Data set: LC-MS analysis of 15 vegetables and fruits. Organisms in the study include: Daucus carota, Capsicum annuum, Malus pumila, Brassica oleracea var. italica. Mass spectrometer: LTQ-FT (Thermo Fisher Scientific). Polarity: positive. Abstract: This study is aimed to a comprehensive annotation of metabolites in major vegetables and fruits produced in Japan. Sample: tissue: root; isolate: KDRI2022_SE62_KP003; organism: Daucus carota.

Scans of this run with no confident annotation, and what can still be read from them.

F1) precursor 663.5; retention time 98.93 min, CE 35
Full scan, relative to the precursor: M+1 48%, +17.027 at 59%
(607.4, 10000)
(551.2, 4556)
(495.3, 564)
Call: Tentative composition C42H64O4P+. The call may need more than this one scan.

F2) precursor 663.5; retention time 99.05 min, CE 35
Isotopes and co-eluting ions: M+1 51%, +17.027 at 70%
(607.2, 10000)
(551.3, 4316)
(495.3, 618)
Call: Tentative composition C42H64O4P+. The call may need more than this one scan.

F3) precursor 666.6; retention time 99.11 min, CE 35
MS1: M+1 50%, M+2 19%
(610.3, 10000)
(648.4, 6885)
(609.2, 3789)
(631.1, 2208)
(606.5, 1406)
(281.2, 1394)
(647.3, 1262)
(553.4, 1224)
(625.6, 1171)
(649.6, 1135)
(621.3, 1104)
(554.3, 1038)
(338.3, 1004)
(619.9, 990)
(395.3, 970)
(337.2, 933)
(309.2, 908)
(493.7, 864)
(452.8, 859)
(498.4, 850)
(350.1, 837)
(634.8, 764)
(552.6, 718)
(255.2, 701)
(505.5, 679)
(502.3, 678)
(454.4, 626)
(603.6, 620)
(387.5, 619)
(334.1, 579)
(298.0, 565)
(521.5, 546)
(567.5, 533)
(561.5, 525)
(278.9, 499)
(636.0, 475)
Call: Tentative composition C41H80NO5+. The call may need more than this one scan.

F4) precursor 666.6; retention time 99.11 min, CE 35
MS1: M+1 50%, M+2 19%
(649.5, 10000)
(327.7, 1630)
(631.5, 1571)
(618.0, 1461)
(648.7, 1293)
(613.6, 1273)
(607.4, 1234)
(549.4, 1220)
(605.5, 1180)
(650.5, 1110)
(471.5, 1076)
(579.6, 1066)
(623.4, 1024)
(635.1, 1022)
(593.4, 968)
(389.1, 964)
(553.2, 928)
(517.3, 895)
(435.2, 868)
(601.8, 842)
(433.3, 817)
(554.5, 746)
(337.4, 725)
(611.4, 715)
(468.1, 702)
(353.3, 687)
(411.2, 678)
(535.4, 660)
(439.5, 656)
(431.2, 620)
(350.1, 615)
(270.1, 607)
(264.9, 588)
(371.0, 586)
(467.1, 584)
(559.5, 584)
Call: Tentative composition C41H80NO5+. The call may need more than this one scan.

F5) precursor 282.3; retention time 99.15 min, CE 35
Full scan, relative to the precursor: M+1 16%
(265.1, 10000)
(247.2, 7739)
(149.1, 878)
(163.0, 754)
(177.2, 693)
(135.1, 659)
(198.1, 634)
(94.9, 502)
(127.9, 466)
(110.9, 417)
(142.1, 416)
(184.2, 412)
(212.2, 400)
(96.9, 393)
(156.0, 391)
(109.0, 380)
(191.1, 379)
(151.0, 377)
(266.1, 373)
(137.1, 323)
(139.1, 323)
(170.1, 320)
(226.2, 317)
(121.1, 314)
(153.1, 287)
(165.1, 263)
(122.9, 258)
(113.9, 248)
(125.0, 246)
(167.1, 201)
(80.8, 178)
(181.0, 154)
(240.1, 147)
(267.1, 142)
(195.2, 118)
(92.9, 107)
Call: Tentative composition C18H36NO+. The call may need more than this one scan.

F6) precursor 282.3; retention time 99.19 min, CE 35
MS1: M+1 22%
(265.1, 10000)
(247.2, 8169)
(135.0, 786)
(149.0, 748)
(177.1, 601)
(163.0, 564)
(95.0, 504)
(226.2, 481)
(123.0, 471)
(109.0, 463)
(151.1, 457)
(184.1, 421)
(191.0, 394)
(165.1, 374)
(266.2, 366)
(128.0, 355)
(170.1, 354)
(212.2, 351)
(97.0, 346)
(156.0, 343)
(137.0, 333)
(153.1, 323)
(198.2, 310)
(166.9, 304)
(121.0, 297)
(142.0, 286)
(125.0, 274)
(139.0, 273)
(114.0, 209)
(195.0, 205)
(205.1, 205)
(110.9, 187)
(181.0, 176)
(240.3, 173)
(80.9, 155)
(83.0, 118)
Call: Tentative composition C18H36NO+. The call may need more than this one scan.

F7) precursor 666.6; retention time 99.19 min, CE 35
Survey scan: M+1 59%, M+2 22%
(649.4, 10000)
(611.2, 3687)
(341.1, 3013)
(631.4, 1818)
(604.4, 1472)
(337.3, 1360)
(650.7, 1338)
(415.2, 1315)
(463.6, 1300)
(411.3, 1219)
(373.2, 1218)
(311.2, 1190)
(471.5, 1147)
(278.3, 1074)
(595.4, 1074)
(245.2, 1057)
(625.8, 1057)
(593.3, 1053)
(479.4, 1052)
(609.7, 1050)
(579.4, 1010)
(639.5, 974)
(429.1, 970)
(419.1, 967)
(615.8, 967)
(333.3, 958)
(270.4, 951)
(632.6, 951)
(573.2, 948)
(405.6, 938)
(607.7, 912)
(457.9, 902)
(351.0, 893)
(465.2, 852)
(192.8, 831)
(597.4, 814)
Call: Tentative composition C41H80NO5+. The call may need more than this one scan.

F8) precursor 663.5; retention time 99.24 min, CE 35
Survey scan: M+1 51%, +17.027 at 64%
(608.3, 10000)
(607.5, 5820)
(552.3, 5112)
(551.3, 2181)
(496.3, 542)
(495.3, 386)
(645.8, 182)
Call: Tentative composition C42H64O4P+. The call may need more than this one scan.

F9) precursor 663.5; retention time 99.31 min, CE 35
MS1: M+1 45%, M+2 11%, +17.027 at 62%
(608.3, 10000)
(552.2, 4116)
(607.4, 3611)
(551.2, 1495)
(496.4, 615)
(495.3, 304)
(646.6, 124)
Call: Tentative composition C42H64O4P+. The call may need more than this one scan.

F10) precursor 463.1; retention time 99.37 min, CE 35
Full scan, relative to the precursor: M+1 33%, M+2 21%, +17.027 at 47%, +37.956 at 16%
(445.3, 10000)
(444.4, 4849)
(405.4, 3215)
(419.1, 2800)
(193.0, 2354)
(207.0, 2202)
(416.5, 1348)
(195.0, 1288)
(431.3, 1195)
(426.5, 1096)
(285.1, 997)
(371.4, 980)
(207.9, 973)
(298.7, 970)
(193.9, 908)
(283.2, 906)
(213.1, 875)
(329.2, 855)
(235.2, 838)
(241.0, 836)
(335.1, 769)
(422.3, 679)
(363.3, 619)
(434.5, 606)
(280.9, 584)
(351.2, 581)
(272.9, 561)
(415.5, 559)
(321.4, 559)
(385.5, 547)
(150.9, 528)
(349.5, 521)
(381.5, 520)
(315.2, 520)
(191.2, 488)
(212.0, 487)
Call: Tentative composition C23H22F3N2O3S+. The call may need more than this one scan.

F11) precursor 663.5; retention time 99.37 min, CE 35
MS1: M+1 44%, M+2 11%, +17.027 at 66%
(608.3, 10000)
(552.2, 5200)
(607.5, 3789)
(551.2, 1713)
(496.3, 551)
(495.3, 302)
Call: Tentative composition C42H64O4P+. The call may need more than this one scan.

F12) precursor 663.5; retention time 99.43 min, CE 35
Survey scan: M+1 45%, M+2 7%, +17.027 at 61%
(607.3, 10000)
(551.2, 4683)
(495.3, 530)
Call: Tentative composition C42H64O4P+. The call may need more than this one scan.

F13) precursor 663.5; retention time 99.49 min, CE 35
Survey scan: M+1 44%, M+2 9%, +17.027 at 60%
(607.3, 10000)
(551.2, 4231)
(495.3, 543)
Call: Tentative composition C42H64O4P+. The call may need more than this one scan.

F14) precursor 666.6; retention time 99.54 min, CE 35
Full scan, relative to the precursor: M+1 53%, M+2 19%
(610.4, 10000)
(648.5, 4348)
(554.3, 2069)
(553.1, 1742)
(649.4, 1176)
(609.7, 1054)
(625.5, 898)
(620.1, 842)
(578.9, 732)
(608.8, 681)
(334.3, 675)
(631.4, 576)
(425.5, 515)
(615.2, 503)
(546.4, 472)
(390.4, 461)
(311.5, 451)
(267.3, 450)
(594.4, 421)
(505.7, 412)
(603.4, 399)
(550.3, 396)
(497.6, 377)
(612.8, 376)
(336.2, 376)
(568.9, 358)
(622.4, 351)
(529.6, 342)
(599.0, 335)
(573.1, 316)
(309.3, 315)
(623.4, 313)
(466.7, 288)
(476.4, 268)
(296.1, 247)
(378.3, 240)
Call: Tentative composition C41H80NO5+. The call may need more than this one scan.

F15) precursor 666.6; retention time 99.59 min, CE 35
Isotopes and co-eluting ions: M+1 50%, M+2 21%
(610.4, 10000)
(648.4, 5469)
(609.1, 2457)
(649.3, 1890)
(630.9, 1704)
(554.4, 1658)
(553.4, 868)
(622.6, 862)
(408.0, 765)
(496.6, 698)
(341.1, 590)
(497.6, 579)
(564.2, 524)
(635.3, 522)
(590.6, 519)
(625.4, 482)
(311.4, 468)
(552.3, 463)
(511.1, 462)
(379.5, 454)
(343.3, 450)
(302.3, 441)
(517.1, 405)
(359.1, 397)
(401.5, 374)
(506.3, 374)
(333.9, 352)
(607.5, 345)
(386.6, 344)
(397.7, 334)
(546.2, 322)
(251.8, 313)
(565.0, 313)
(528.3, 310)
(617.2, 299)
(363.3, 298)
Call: Tentative composition C41H80NO5+. The call may need more than this one scan.
